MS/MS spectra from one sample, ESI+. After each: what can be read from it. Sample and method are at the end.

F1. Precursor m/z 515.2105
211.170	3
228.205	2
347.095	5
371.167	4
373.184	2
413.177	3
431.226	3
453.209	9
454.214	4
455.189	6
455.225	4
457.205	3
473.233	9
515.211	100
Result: Tentative composition C22H36NaO12+. Estimated probability 0.80. Elutes at 228 s.
Peak assignments: 211.170 C13H23O2+; 347.095 C12H20NaO10+; 371.167 C16H28NaO8+; 373.184 C16H30NaO8+; 431.226 C19H36NaO9+; 453.209 C21H34NaO9+; 455.189 C20H32NaO10+; 457.205 C20H34NaO10+; 515.211 C22H36NaO12+ (precursor)

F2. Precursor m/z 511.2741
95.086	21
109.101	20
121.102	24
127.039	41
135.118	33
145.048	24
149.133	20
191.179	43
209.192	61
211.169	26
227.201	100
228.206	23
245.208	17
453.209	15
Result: Small ions: 149.133 C11H17+, 135.118 C10H15+, 127.039 C6H7O3+, 121.102 C9H13+, 109.101 C8H13+, 95.086 C7H11+. Elutes at 228 s.

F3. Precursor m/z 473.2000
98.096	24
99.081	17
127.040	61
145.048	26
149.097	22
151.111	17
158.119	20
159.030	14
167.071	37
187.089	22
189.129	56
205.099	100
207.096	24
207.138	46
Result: Ion C20H34NaO11+, likely [M+Na]+ of C20H34O11; structure open. A better scan would help confirm this. Estimated probability 0.88. Elutes at 232 s.
Peak assignments: 99.081 C6H11O+; 127.040 C6H7O3+; 145.048 C4H10NaO4+; 151.111 C10H15O+; 159.030 C6H7O5+; 167.071 C9H11O3+; 207.138 C13H19O2+

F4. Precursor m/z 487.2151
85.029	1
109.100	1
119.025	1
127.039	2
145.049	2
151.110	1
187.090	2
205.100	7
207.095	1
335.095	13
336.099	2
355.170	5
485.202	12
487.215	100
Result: Tentative composition C21H36NaO11+. A better scan would help confirm this. Elutes at 233 s.

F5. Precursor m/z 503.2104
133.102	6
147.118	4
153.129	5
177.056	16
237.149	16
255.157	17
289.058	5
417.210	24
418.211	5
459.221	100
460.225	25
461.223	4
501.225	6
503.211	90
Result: Ion C21H36NaO12+, likely [M+Na]+ of C21H36O12; structure open. Estimated probability 0.88. Elutes at 239 s.
Peak assignments: 133.102 C10H13+; 147.118 C11H15+; 177.056 C10H9O3+; 237.149 C14H21O3+; 255.157 C12H24NaO4+; 417.210 C18H34NaO9+; 459.221 C20H36NaO10+; 503.211 C21H36NaO12+ (precursor)

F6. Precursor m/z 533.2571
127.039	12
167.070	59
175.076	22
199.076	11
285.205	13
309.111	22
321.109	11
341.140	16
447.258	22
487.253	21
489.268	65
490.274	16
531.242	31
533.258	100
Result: Small ions: 127.039 C6H7O3+. Elutes at 242 s.

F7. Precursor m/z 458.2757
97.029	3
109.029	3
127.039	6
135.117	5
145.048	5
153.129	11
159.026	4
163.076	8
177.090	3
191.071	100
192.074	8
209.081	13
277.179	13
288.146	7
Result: Tentative composition C23H40NO8+. Estimated probability 0.79. Elutes at 245 s.
Peak assignments: 127.039 C6H7O3+; 135.117 C10H15+; 163.076 C10H11O2+; 191.071 C11H11O3+; 209.081 C11H13O4+; 277.179 C17H25O3+

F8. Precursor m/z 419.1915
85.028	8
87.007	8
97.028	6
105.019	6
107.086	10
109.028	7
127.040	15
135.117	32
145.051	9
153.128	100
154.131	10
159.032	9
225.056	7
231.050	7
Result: Tentative composition C19H31O10+. Estimated probability 0.75. Elutes at 249 s.
Peak assignments: 85.028 C4H5O2+; 87.007 C3H3O3+; 97.028 C5H5O2+; 105.019 C3H5O4+; 107.086 C8H11+; 109.028 C6H5O2+; 127.040 C6H7O3+; 135.117 C10H15+; 153.128 C10H17O+; 231.050 C9H11O7+

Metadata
Source given for the study: food metagenome
Instrument: maXis
Material: food
Extract: ethanol-water
Method: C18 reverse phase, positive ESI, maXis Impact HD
Title: GFOP - Food - Plate1-26;28
